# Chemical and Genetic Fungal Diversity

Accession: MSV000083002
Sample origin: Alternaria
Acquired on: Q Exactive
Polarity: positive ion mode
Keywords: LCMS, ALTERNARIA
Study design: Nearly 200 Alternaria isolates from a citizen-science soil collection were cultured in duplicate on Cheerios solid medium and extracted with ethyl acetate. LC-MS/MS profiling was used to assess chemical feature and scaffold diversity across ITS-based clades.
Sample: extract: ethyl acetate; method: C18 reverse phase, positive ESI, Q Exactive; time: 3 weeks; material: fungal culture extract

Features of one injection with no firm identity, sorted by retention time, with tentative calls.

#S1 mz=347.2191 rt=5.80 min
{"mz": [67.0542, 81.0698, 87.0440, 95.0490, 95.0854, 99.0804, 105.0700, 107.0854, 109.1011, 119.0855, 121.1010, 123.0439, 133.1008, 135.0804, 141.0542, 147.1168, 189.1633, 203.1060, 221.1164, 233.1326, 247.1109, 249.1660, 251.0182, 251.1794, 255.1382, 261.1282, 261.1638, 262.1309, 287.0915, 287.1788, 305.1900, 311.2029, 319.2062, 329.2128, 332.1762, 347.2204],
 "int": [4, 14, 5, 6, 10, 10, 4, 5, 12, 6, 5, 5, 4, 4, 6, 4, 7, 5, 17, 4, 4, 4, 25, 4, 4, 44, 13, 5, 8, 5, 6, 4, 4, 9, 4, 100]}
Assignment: Fragments with one fitting formula: 147.1168 C11H15+, 141.0542 C7H9O3+, 135.0804 C9H11O+, 133.1008 C10H13+, 123.0439 C7H7O2+, 121.1010 C9H13+, 119.0855 C9H11+, 109.1011 C8H13+, 107.0854 C8H11+, 105.0700 C8H9+, 99.0804 C6H11O+, 95.0854 C7H11+, 95.0490 C6H7O+, 87.0440 C4H7O2+, 81.0698 C6H9+, 67.0542 C5H7+.

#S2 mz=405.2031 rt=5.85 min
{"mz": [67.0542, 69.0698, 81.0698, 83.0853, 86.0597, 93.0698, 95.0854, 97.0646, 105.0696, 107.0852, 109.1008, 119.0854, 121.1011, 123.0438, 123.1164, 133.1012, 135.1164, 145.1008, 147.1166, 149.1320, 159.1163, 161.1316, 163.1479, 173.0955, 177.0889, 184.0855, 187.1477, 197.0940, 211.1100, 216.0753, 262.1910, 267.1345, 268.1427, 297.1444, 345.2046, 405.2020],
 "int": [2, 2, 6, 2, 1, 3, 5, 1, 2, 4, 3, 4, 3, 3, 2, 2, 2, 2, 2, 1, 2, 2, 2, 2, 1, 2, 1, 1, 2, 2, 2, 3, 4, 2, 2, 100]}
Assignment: Tentative composition C24H30NaO4+.
Peak formulas, by exact mass: 67.0542 C5H7+ | 69.0698 C5H9+ | 81.0698 C6H9+ | 83.0853 C6H11+ | 93.0698 C7H9+ | 95.0854 C7H11+ | 97.0646 C6H9O+ | 105.0696 C8H9+ | 107.0852 C8H11+ | 109.1008 C8H13+ | 119.0854 C9H11+ | 121.1011 C9H13+ | 123.0438 C7H7O2+ | 123.1164 C9H15+ | 133.1012 C10H13+ | 135.1164 C10H15+ | 145.1008 C11H13+ | 147.1166 C11H15+ | 149.1320 C11H17+ | 159.1163 C12H15+ | 161.1316 C12H17+ | 163.1479 C12H19+ | 173.0955 C12H13O+ | 177.0889 C9H14NaO2+ | 184.0855 C11H13NaO+• | 187.1477 C14H19+ | 197.0940 C12H14NaO+ | 211.1100 C13H16NaO+ | 216.0753 C11H13NaO3+• | 267.1345 C16H20NaO2+ | 268.1427 C16H21NaO2+• | 345.2046 C21H29O4+ loss of C3HNa | 405.2020 C24H30NaO4+ (precursor)

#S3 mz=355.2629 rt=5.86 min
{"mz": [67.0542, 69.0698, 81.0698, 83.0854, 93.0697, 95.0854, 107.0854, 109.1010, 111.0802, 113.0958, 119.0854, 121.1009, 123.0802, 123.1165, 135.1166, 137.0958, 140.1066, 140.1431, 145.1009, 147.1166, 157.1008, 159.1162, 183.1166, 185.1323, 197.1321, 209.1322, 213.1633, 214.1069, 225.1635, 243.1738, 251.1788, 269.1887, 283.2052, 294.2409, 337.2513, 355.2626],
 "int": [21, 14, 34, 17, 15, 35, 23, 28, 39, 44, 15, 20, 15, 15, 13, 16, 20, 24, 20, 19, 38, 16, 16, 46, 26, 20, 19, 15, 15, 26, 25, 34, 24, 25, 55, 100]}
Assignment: Ion C24H35O2+, likely [M+H]+ of C24H34O2; structure open.
Structure candidates for C24H34O2 [M+H]+, most likely first: CC=C(C)C1C(C=CC=C(C)C(=O)CC)C2CC=C(C)CC2C2OC21C (in silico) (0.19) | something else (0.81)
Peak formulas, by exact mass: 67.0542 C5H7+ | 69.0698 C5H9+ | 81.0698 C6H9+ | 83.0854 C6H11+ | 93.0697 C7H9+ | 95.0854 C7H11+ | 107.0854 C8H11+ | 109.1010 C8H13+ | 111.0802 C7H11O+ | 113.0958 C7H13O+ | 119.0854 C9H11+ | 121.1009 C9H13+ | 123.0802 C8H11O+ | 123.1165 C9H15+ | 135.1166 C10H15+ | 137.0958 C9H13O+ | 145.1009 C11H13+ | 147.1166 C11H15+ | 157.1008 C12H13+ | 159.1162 C12H15+ | 183.1166 C14H15+ | 185.1323 C14H17+ | 197.1321 C15H17+ | 209.1322 C16H17+ | 213.1633 C16H21+ | 225.1635 C17H21+ | 243.1738 C17H23O+ | 251.1788 C19H23+ | 269.1887 C19H25O+ loss of C5H10O | 283.2052 C20H27O+ loss of C4H8O | 337.2513 C24H33O+ loss of H2O | 355.2626 C24H35O2+ (precursor)

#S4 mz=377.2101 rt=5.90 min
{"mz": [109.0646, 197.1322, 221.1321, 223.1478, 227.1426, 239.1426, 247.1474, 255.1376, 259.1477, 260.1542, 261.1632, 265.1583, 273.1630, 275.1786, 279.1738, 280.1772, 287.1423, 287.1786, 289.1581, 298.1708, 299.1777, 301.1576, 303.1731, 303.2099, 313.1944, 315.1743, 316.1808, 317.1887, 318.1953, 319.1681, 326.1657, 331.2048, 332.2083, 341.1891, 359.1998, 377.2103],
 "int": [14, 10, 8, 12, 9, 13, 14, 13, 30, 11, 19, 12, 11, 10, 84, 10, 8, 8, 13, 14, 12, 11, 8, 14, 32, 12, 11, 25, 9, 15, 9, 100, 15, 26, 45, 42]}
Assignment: Ion C25H29O3+, likely [M+H]+ of C25H28O3; structure open.
Peak formulas, by exact mass: 109.0646 C7H9O+ | 197.1322 C15H17+ | 221.1321 C17H17+ | 223.1478 C17H19+ | 227.1426 C16H19O+ | 239.1426 C17H19O+ | 247.1474 C19H19+ | 255.1376 C17H19O2+ | 259.1477 C20H19+ | 261.1632 C20H21+ | 265.1583 C19H21O+ | 273.1630 C21H21+ | 275.1786 C21H23+ | 279.1738 C20H23O+ loss of C5H6O2 | 287.1423 C21H19O+ loss of C4H10O2 | 287.1786 C22H23+ loss of C3H6O3 | 289.1581 C21H21O+ loss of C4H8O2 | 298.1708 C23H22+• | 301.1576 C22H21O+ loss of C3H8O2 | 303.1731 C22H23O+ loss of C3H6O2 | 303.2099 C23H27+ loss of C2H2O3 | 313.1944 C24H25+ loss of CH2O2 + H2O | 315.1743 C23H23O+ loss of C2H6O2 | 316.1808 C23H24O+• | 317.1887 C23H25O+ loss of C2H4O2 | 319.1681 C22H23O2+ loss of C3H6O | 331.2048 C24H27O+ loss of CH2O2 | 341.1891 C25H25O+ loss of 2 H2O | 359.1998 C25H27O2+ loss of H2O | 377.2103 C25H29O3+ (precursor)

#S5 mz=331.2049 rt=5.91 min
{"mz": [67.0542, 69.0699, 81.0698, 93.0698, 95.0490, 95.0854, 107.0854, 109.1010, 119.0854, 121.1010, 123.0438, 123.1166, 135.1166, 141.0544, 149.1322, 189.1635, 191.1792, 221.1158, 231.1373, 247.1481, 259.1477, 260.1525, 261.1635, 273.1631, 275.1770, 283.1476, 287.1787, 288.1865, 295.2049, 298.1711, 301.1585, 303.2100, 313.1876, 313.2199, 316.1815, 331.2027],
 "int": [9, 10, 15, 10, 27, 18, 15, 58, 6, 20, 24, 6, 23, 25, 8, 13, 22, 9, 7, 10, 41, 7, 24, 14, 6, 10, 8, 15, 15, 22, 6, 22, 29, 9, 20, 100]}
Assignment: Neutral losses: CO to 303.2100. Fragments with one fitting formula: 149.1322 C11H17+, 141.0544 C7H9O3+, 135.1166 C10H15+, 123.1166 C9H15+, 123.0438 C7H7O2+, 121.1010 C9H13+, 119.0854 C9H11+, 109.1010 C8H13+, 107.0854 C8H11+, 95.0854 C7H11+, 95.0490 C6H7O+, 93.0698 C7H9+, 81.0698 C6H9+, 69.0699 C5H9+, 67.0542 C5H7+.

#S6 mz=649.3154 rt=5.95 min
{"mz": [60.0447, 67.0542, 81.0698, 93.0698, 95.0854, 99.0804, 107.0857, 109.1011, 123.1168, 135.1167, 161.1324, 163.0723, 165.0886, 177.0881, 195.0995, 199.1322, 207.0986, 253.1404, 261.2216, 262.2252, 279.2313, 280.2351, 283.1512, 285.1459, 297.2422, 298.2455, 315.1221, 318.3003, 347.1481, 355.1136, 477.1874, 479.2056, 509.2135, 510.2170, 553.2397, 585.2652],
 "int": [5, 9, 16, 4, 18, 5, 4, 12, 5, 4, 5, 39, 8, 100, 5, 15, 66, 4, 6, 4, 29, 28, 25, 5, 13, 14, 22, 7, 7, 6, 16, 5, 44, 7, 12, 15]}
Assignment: Fragments with one fitting formula: 123.1168 C9H15+, 109.1011 C8H13+, 99.0804 C6H11O+, 95.0854 C7H11+, 81.0698 C6H9+, 67.0542 C5H7+, 60.0447 C2H6NO+.

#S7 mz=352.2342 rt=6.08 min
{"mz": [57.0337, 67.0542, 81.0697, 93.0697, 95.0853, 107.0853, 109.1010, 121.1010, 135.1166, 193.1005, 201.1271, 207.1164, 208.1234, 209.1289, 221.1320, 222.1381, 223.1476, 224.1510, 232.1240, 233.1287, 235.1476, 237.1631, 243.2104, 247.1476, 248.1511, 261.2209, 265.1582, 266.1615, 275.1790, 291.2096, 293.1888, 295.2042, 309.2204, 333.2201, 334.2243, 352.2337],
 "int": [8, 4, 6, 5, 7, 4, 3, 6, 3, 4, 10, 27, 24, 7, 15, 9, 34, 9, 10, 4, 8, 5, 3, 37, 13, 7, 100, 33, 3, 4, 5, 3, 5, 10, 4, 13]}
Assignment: Fragments with one fitting formula: 121.1010 C9H13+, 95.0853 C7H11+, 93.0697 C7H9+, 81.0697 C6H9+, 57.0337 C3H5O+.

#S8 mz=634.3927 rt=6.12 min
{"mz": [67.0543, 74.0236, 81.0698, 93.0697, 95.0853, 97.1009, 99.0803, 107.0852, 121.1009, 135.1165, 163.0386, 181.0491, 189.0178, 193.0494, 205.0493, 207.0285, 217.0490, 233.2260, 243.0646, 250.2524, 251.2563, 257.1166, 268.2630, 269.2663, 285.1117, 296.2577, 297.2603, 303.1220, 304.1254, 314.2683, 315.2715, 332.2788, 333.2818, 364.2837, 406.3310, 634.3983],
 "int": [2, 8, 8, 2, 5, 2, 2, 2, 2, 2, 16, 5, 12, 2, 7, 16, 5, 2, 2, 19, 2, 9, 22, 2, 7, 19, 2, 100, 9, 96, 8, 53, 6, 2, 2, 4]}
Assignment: Ranked ion formulas (unconfirmed): C35H56NO9+ (score 0.21, explains 90%). Fragments with one fitting formula: 81.0698 C6H9+, 74.0236 C2H4NO2+.

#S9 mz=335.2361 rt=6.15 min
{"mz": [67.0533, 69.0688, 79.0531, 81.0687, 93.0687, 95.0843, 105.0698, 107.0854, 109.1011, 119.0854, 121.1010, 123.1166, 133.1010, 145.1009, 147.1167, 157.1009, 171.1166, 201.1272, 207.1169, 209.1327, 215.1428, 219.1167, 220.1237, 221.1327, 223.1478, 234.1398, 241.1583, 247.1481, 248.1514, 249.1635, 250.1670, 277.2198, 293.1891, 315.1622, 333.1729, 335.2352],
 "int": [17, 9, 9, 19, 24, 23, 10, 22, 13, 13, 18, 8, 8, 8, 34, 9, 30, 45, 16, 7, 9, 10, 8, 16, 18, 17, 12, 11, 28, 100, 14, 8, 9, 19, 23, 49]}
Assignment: Tentative composition C24H31O+.
Peak formulas, by exact mass: 67.0533 C5H7+ | 69.0688 C5H9+ | 79.0531 C6H7+ | 105.0698 C8H9+ | 107.0854 C8H11+ | 109.1011 C8H13+ | 119.0854 C9H11+ | 121.1010 C9H13+ | 123.1166 C9H15+ | 133.1010 C10H13+ | 145.1009 C11H13+ | 147.1167 C11H15+ | 157.1009 C12H13+ | 171.1166 C13H15+ | 201.1272 C14H17O+ | 207.1169 C16H15+ | 209.1327 C16H17+ | 215.1428 C15H19O+ | 219.1167 C17H15+ | 221.1327 C17H17+ | 223.1478 C17H19+ | 234.1398 C18H18+• | 241.1583 C17H21O+ loss of C7H10 | 247.1481 C19H19+ loss of C5H12O | 249.1635 C19H21+ loss of C5H10O | 293.1891 C21H25O+ loss of C3H6 | 335.2352 C24H31O+ (precursor)

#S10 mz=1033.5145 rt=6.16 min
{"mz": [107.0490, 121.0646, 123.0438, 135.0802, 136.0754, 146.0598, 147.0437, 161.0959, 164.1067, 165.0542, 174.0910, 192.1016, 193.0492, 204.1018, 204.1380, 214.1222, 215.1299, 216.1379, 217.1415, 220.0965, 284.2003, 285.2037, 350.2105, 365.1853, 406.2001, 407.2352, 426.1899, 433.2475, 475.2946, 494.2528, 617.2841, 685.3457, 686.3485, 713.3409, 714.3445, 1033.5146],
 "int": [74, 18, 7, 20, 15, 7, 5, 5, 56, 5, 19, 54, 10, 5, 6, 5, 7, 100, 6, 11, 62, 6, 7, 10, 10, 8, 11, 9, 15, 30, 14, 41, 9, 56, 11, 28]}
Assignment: Fragments with one fitting formula: 164.1067 C10H14NO+, 136.0754 C8H10NO+, 135.0802 C9H11O+, 123.0438 C7H7O2+, 121.0646 C8H9O+, 107.0490 C7H7O+. Commonly read as 136.0754 (tyrosine immonium), though other structures fit.

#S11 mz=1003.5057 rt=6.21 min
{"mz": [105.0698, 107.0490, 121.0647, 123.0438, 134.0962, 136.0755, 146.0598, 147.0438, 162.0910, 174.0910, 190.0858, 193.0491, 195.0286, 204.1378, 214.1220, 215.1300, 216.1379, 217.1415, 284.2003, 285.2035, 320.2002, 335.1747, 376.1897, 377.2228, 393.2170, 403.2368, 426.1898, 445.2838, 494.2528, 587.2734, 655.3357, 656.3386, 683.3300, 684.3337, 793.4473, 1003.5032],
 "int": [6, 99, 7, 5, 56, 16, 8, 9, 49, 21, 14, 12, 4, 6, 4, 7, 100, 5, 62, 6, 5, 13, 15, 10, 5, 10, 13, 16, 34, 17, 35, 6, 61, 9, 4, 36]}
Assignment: Fragments with one fitting formula: 136.0755 C8H10NO+, 134.0962 C9H12N+, 123.0438 C7H7O2+, 121.0647 C8H9O+, 107.0490 C7H7O+, 105.0698 C8H9+. Commonly read as 136.0755 (tyrosine immonium), though other structures fit.

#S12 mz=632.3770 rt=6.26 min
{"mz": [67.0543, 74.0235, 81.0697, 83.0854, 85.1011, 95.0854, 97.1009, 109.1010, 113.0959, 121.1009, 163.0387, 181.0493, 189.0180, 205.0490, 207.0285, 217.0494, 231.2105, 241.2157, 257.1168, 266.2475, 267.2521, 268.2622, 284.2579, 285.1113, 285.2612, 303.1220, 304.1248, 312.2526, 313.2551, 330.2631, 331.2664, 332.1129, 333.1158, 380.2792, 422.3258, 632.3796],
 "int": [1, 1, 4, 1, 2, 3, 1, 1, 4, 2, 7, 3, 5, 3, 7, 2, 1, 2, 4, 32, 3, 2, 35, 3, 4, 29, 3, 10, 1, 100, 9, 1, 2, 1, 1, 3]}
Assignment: Ranked ion formulas (unconfirmed): C35H54NO9+ (score 0.11, explains 89%).

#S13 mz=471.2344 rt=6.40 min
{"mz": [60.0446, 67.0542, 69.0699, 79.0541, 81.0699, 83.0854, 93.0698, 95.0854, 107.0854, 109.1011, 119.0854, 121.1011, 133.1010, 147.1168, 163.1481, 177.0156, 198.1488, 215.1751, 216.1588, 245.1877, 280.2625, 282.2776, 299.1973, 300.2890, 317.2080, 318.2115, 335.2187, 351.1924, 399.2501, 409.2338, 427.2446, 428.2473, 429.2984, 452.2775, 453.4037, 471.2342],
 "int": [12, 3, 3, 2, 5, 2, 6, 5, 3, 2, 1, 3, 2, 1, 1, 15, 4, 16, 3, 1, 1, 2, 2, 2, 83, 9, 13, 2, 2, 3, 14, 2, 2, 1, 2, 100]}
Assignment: Ion C25H36NaO7+, likely [M+Na]+ of C25H36O7; structure open.
Peak formulas, by exact mass: 67.0542 C5H7+ | 81.0699 C6H9+ | 93.0698 C7H9+ | 95.0854 C7H11+ | 177.0156 C7H6NaO4+ | 317.2080 C18H30NaO3+ | 335.2187 C18H32NaO4+ | 427.2446 C24H36NaO5+ loss of CO2 | 471.2342 C25H36NaO7+ (precursor)

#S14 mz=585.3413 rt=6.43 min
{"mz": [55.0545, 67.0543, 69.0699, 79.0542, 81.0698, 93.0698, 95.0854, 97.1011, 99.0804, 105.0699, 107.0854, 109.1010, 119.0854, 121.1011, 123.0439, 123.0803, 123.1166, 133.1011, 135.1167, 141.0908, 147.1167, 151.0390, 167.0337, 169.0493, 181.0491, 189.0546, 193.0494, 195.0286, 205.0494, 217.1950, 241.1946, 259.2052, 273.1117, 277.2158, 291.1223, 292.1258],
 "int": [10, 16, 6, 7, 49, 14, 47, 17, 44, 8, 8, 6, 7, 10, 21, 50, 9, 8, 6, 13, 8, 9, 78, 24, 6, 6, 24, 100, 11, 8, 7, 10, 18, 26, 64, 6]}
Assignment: Tentative composition C34H49O8+.
Peak formulas, by exact mass: 55.0545 C4H7+ | 67.0543 C5H7+ | 69.0699 C5H9+ | 79.0542 C6H7+ | 81.0698 C6H9+ | 93.0698 C7H9+ | 95.0854 C7H11+ | 97.1011 C7H13+ | 99.0804 C6H11O+ | 105.0699 C8H9+ | 107.0854 C8H11+ | 109.1010 C8H13+ | 119.0854 C9H11+ | 121.1011 C9H13+ | 123.0439 C7H7O2+ | 123.0803 C8H11O+ | 123.1166 C9H15+ | 133.1011 C10H13+ | 135.1167 C10H15+ | 141.0908 C8H13O2+ | 147.1167 C11H15+ | 151.0390 C8H7O3+ | 167.0337 C8H7O4+ | 169.0493 C8H9O4+ | 181.0491 C9H9O4+ | 189.0546 C11H9O3+ | 193.0494 C10H9O4+ | 195.0286 C9H7O5+ | 205.0494 C11H9O4+ | 217.1950 C16H25+ | 241.1946 C18H25+ | 259.2052 C18H27O+ | 273.1117 C16H17O4+ | 277.2158 C18H29O2+ | 291.1223 C16H19O5+

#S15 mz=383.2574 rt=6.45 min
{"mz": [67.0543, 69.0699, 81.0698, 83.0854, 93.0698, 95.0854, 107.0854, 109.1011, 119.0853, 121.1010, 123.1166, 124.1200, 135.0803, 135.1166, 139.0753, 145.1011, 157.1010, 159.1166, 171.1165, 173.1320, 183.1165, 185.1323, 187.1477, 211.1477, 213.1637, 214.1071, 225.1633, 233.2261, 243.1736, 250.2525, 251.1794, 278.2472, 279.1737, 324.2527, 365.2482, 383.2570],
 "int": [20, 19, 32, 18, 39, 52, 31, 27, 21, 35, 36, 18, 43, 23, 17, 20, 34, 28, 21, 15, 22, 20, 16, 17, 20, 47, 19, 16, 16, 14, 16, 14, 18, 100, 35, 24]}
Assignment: Ion formula C25H35O3+; adduct and structure open.
Peak formulas, by exact mass: 67.0543 C5H7+ | 69.0699 C5H9+ | 81.0698 C6H9+ | 83.0854 C6H11+ | 93.0698 C7H9+ | 95.0854 C7H11+ | 107.0854 C8H11+ | 109.1011 C8H13+ | 119.0853 C9H11+ | 121.1010 C9H13+ | 123.1166 C9H15+ | 135.0803 C9H11O+ | 135.1166 C10H15+ | 139.0753 C8H11O2+ | 145.1011 C11H13+ | 157.1010 C12H13+ | 159.1166 C12H15+ | 171.1165 C13H15+ | 173.1320 C13H17+ | 183.1165 C14H15+ | 185.1323 C14H17+ | 187.1477 C14H19+ | 211.1477 C16H19+ | 213.1637 C16H21+ | 225.1633 C17H21+ | 233.2261 C17H29+ | 243.1736 C17H23O+ | 251.1794 C19H23+ | 279.1737 C20H23O+ | 365.2482 C25H33O2+ loss of H2O | 383.2570 C25H35O3+ (precursor)

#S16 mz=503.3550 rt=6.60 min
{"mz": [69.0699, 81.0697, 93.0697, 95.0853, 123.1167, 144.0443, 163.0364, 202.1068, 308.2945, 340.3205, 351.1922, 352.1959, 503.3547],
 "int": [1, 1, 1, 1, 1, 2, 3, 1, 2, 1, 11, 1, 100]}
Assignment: Tentative composition C25H52NaO8+. This ion alone may not settle the call.
